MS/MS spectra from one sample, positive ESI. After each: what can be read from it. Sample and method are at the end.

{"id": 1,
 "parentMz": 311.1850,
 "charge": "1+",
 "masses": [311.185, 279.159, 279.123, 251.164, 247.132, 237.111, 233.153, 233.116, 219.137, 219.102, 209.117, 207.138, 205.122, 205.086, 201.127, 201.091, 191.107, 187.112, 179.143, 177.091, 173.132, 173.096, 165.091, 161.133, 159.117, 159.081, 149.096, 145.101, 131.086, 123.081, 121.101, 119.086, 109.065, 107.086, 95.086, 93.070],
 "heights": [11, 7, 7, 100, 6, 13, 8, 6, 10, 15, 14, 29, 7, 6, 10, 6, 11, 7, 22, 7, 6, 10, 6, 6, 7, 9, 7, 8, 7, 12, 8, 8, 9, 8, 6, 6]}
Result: Likely formula C17H26O5 ([M+H]+, ion C17H27O5+). Confidence 0.77. tR 9.3 min.
Annotated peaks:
  m/z 93.070 C7H9+
  m/z 95.086 C7H11+
  m/z 107.086 C8H11+
  m/z 109.065 C7H9O+
  m/z 119.086 C9H11+
  m/z 121.101 C9H13+
  m/z 123.081 C8H11O+
  m/z 131.086 C10H11+
  m/z 145.101 C11H13+
  m/z 149.096 C10H13O+
  m/z 159.081 C11H11O+
  m/z 159.117 C12H15+
  m/z 161.133 C12H17+
  m/z 165.091 C10H13O2+
  m/z 173.132 C13H17+
  m/z 177.091 C11H13O2+
  m/z 179.143 C12H19O+
  m/z 191.107 C12H15O2+
  m/z 201.127 C14H17O+
  m/z 205.122 C13H17O2+
  m/z 207.138 C13H19O2+
  m/z 233.153 C15H21O2+ loss of C2H6O3
  m/z 251.164 C15H23O3+ loss of C2H4O2
  m/z 279.159 C16H23O4+ loss of CH4O
  m/z 311.185 precursor

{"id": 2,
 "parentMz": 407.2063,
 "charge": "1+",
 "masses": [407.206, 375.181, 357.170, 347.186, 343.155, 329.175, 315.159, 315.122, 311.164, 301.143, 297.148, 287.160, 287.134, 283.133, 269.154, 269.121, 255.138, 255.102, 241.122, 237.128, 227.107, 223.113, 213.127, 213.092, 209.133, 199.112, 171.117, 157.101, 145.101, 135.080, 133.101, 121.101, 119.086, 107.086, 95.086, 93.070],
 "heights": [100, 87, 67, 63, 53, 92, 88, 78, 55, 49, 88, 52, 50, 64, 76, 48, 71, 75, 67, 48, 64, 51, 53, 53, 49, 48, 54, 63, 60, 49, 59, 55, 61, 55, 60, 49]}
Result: Likely formula C22H30O7 ([M+H]+, ion C22H31O7+). Confidence 0.87. tR 9.3 min.
Annotated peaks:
  m/z 93.070 C7H9+
  m/z 95.086 C7H11+
  m/z 107.086 C8H11+
  m/z 119.086 C9H11+
  m/z 121.101 C9H13+
  m/z 133.101 C10H13+
  m/z 135.080 C9H11O+
  m/z 145.101 C11H13+
  m/z 157.101 C12H13+
  m/z 171.117 C13H15+
  m/z 199.112 C14H15O+
  m/z 209.133 C16H17+
  m/z 213.092 C14H13O2+
  m/z 213.127 C15H17O+
  m/z 223.113 C16H15O+
  m/z 227.107 C15H15O2+
  m/z 241.122 C16H17O2+
  m/z 255.138 C17H19O2+
  m/z 269.154 C18H21O2+
  m/z 297.148 C19H21O3+
  m/z 311.164 C20H23O3+ loss of C2H8O4
  m/z 315.159 C19H23O4+ loss of C3H8O3
  m/z 329.175 C20H25O4+ loss of C2H6O3
  m/z 343.155 C20H23O5+ loss of C2H8O2
  m/z 347.186 C20H27O5+ loss of C2H4O2
  m/z 357.170 C21H25O5+ loss of CH6O2
  m/z 375.181 C21H27O6+ loss of CH4O
  m/z 407.206 precursor

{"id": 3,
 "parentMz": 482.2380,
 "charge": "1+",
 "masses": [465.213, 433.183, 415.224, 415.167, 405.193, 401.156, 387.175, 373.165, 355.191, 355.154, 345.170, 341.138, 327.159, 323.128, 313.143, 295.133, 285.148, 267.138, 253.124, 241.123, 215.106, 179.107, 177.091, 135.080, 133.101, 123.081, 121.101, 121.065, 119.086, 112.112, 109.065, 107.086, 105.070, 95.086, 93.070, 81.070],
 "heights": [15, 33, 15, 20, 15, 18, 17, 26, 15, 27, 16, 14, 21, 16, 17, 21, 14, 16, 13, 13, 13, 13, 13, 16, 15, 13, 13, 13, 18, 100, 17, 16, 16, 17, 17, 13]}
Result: The ion is C24H36NO9+. This scan alone may not settle the call. Confidence 0.94. tR 9.3 min.
Annotated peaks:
  m/z 81.070 C6H9+
  m/z 93.070 C7H9+
  m/z 95.086 C7H11+
  m/z 105.070 C8H9+
  m/z 107.086 C8H11+
  m/z 109.065 C7H9O+
  m/z 119.086 C9H11+
  m/z 121.065 C8H9O+
  m/z 121.101 C9H13+
  m/z 123.081 C8H11O+
  m/z 133.101 C10H13+
  m/z 135.080 C9H11O+
  m/z 177.091 C11H13O2+
  m/z 179.107 C11H15O2+
  m/z 215.106 C14H15O2+
  m/z 241.123 C16H17O2+
  m/z 253.124 C17H17O2+
  m/z 285.148 C18H21O3+
  m/z 345.170 C20H25O5+
  m/z 355.154 C21H23O5+
  m/z 355.191 C22H27O4+
  m/z 373.165 C21H25O6+
  m/z 405.193 C22H29O7+ loss of C2H7NO2
  m/z 465.213 C24H33O9+ loss of NH3

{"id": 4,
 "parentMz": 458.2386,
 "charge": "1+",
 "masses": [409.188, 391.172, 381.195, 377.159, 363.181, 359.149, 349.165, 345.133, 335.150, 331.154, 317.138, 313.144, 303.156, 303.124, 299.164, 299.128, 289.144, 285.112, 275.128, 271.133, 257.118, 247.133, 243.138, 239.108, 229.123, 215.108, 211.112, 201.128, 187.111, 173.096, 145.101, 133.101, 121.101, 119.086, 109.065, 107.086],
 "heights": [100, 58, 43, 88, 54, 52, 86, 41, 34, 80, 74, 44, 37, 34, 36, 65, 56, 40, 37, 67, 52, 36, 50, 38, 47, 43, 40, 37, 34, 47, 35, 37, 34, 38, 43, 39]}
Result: Likely formula C22H32O9 ([M+NH4]+, ion C22H36NO9+). Confidence 0.88. tR 9.4 min.
Annotated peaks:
  m/z 107.086 C8H11+
  m/z 109.065 C7H9O+
  m/z 119.086 C9H11+
  m/z 121.101 C9H13+
  m/z 133.101 C10H13+
  m/z 145.101 C11H13+
  m/z 173.096 C12H13O+
  m/z 187.111 C13H15O+
  m/z 201.128 C14H17O+
  m/z 211.112 C15H15O+
  m/z 215.108 C14H15O2+
  m/z 229.123 C15H17O2+
  m/z 239.108 C16H15O2+
  m/z 243.138 C16H19O2+
  m/z 247.133 C15H19O3+
  m/z 313.144 C19H21O4+
  m/z 331.154 C19H23O5+
  m/z 345.133 C19H21O6+
  m/z 349.165 C19H25O6+
  m/z 359.149 C20H23O6+ loss of C2H13NO3
  m/z 363.181 C20H27O6+ loss of C2H9NO3
  m/z 377.159 C20H25O7+ loss of C2H11NO2
  m/z 409.188 C21H29O8+ loss of CH7NO

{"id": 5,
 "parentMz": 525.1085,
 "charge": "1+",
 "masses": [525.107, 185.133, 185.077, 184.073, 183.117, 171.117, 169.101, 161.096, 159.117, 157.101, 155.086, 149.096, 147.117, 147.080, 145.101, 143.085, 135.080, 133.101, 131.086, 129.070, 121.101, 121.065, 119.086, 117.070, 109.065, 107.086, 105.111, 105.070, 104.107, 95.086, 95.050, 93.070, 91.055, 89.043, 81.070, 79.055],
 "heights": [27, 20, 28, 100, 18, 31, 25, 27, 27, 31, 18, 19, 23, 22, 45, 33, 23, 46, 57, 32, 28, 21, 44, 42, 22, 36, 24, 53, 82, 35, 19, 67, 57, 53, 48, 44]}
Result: Small ions: 159.117 C12H15+, 157.101 C12H13+, 155.086 C12H11+, 147.117 C11H15+, 145.101 C11H13+, 143.085 C11H11+, 133.101 C10H13+, 131.086 C10H11+, 129.070 C10H9+, 121.101 C9H13+, 121.065 C8H9O+, 119.086 C9H11+, 117.070 C9H9+, 109.065 C7H9O+, 107.086 C8H11+, 105.070 C8H9+, 104.107 C5H14NO+, 95.086 C7H11+, 95.050 C6H7O+, 93.070 C7H9+, 91.055 C7H7+, 81.070 C6H9+, 79.055 C6H7+. Commonly read as 104.107 (choline), 91.055 (benzyl or tropylium), though other structures fit. Candidate ion formulas, none certain: C27H22N2NaO6S+ (96% of fragment height). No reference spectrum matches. tR 9.4 min.

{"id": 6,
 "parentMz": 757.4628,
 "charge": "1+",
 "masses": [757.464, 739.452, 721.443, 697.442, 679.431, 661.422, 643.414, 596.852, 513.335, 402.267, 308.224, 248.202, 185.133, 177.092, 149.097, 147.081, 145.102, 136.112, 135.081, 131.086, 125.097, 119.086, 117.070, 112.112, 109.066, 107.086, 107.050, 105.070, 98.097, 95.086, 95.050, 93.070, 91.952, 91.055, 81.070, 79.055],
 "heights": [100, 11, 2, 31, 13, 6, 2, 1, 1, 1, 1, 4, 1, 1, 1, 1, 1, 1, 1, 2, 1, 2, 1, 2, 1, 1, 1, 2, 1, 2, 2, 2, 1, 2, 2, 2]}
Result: Likely formula C42H64N2O10 ([M+H]+, ion C42H65N2O10+). Confidence 0.74. tR 9.4 min.
Annotated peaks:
  m/z 79.055 C6H7+
  m/z 81.070 C6H9+
  m/z 91.055 C7H7+
  m/z 93.070 C7H9+
  m/z 95.050 C6H7O+
  m/z 95.086 C7H11+
  m/z 105.070 C8H9+
  m/z 107.050 C7H7O+
  m/z 107.086 C8H11+
  m/z 112.112 C7H14N+
  m/z 119.086 C9H11+
  m/z 131.086 C10H11+
  m/z 136.112 C9H14N+
  m/z 177.092 C11H13O2+
  m/z 248.202 C16H26NO+
  m/z 308.224 C18H30NO3+
  m/z 643.414 C40H55N2O5+
  m/z 661.422 C40H57N2O6+ loss of C2H8O4
  m/z 697.442 C40H61N2O8+ loss of C2H4O2
  m/z 721.443 C42H61N2O8+ loss of 2 H2O
  m/z 757.464 precursor

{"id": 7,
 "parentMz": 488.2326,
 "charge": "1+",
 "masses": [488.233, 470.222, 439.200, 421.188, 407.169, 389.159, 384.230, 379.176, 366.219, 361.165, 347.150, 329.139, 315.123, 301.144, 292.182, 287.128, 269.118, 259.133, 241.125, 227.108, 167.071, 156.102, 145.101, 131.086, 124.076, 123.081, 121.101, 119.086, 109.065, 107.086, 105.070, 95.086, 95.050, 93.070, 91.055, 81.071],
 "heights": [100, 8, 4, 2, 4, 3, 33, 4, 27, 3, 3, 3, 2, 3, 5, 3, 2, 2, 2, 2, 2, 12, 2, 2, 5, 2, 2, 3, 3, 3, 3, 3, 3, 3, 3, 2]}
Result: Small ions: 167.071 C9H11O3+, 156.102 C8H14NO2+, 145.101 C11H13+, 131.086 C10H11+, 124.076 C7H10NO+, 123.081 C8H11O+, 121.101 C9H13+, 119.086 C9H11+, 109.065 C7H9O+, 107.086 C8H11+, 105.070 C8H9+, 95.086 C7H11+, 95.050 C6H7O+, 93.070 C7H9+, 91.055 C7H7+, 81.071 C6H9+. Formula: undetermined. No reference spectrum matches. tR 9.4 min.

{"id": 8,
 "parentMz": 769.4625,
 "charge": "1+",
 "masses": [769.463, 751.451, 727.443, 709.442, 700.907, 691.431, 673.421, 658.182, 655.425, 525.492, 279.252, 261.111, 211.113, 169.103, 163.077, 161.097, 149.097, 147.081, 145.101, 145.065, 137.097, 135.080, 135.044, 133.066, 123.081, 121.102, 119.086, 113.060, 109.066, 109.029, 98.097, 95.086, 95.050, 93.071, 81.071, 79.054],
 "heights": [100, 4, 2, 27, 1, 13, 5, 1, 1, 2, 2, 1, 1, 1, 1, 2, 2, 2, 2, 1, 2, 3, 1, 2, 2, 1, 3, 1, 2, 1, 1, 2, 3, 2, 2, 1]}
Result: Precursor loses C2H4O2 to 709.442. Small ions: 149.097 C10H13O+, 145.101 C11H13+, 123.081 C8H11O+, 121.102 C9H13+, 119.086 C9H11+, 113.060 C6H9O2+, 109.066 C7H9O+, 98.097 C6H12N+, 95.086 C7H11+, 95.050 C6H7O+, 93.071 C7H9+, 81.071 C6H9+, 79.054 C6H7+. Formula: undetermined. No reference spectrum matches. tR 9.4 min.

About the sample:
Source given for the study: environmental samples
Instrument: Q Exactive
Study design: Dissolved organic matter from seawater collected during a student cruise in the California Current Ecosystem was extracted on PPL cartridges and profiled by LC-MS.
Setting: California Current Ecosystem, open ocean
Material: seawater dissolved organic matter
Extract: solid-phase extraction, PPL cartridge
Data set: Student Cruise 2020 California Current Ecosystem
